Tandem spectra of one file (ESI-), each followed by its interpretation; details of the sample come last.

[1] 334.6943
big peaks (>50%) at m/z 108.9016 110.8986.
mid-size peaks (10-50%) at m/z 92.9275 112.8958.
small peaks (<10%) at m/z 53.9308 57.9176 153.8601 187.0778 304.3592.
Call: Reads as inorganic or metal-containing ion. Estimated probability 0.80. tR 4.1 min. Energy setting: 35.

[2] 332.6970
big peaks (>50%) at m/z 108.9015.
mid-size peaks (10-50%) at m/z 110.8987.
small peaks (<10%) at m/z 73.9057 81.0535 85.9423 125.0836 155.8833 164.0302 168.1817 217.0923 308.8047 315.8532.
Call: Reads as inorganic or metal-containing ion. This scan alone may not settle the call. Estimated probability 0.78. tR 4.1 min. Energy setting: 35.

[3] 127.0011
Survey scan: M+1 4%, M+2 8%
big peaks (>50%) at m/z 59.0135 [C2H3O2-].
small peaks (<10%) at m/z 57.6662 73.0091 119.4898.
Call: Tentative composition C3H4NaO4-. Another ion of the same compound would help confirm this. Estimated probability 0.87. tR 4.1 min. Energy setting: 35.

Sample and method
Organism: Vibrio cholerae
MS platform: Thermo Fusion Orbitrap
Study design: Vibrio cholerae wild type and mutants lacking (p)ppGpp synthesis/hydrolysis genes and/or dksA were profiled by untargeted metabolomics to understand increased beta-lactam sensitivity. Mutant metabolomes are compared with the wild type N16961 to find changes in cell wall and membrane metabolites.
Sample: method: hilic neg; strain: N16961 background; material: bacterial cells; sample source: Bacterial origin; factor: mutanat
Dataset: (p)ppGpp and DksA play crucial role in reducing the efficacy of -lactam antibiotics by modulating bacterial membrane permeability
